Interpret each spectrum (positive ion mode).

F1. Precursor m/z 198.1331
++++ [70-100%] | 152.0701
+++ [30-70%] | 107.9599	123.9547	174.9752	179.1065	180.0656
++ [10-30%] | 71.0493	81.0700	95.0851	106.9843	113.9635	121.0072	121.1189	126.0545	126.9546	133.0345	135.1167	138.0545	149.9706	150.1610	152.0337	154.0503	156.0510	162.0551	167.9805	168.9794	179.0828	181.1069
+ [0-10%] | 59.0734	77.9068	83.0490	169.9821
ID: Ion formula probably C7H20NO5+. Another ion of the same compound would help confirm this. Some main peaks are unassigned, so the spectrum may be mixed. RT = 78 s

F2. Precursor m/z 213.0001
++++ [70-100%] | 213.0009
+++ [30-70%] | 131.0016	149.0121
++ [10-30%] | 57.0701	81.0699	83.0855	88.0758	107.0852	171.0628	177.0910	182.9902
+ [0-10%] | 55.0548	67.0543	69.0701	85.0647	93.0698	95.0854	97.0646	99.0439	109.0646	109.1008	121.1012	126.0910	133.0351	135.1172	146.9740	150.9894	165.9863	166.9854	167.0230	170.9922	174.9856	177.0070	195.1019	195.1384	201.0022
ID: Losses from the precursor: CH2O to 182.9902, HPO3 to 133.0351. No formula scored well. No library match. RT = 75 s

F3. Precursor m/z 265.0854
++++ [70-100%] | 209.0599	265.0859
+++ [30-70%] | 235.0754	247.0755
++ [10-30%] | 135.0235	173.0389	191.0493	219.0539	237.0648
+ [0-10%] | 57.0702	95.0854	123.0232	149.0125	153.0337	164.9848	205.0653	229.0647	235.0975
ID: Probably not a sample metabolite as such: calcium adduct ion, CaC12H16N3Na+. A better scan would help confirm this. RT = 77 s

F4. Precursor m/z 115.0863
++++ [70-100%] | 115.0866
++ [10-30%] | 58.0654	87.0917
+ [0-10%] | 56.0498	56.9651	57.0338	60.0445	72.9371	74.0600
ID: Tentatively 1,3-Dimethyl-2-imidazolidinone, CN1CCN(C)C1=O (C5H10N2O, [M+H]+). RT = 75 s.
Ranked candidates for C5H10N2O [M+H]+: 1,3-Dimethyl-2-imidazolidinone, CN1CCN(C)C1=O (0.67) | 1-methylpiperazin-2-one, CN1CCNCC1=O (0.07) | something else (0.26)
Peak assignments: 115.0866 C5H11N2O+ (precursor) | 87.0917 C4H11N2+ loss of CO | 74.0600 C3H8NO+ loss of C2H3N | 60.0445 C2H6NO+ loss of C3H5N | 58.0654 C3H8N+ loss of C2H3NO | 57.0338 C3H5O+ loss of C2H6N2 | 56.0498 C3H6N+ loss of C2H5NO

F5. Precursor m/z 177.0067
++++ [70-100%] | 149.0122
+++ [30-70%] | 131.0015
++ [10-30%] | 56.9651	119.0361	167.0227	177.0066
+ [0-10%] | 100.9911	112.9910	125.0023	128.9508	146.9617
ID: Probably not a sample metabolite as such: calcium adduct ion, CaC4H9O5+. RT = 77 s

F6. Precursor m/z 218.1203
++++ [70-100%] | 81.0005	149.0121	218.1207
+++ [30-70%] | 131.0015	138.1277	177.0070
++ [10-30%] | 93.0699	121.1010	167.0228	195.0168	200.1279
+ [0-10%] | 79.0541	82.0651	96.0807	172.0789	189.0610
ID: Ion formula probably C10H20NO2S+. RT = 77 s

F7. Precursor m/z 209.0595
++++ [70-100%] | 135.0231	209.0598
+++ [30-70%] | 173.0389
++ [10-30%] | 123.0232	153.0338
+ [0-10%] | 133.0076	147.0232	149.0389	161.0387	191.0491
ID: Losses from the precursor: 2 H2O to 173.0389. Ranked ion formulas (unconfirmed): C14H9O2+, score 0.86. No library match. RT = 76 s

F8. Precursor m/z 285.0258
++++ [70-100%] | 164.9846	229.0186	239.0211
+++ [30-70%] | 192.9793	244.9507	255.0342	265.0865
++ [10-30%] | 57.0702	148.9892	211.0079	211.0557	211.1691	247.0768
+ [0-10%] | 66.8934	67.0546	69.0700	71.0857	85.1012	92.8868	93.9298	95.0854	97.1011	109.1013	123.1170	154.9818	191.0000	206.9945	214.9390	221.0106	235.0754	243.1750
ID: Losses from the precursor: CH2O2 to 239.0211. Fragments with one fitting formula: 71.0857 C5H11+, 69.0700 C5H9+, 57.0702 C4H9+. No formula scored well. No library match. RT = 76 s

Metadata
Organism: Equus quagga boehmi
Acquired on: Q Exactive
Study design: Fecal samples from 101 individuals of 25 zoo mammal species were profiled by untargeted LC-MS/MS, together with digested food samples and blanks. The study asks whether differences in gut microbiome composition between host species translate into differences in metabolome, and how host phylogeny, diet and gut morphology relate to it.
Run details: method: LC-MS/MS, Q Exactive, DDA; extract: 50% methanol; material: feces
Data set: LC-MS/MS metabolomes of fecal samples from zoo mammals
Tags: Feces
Accession: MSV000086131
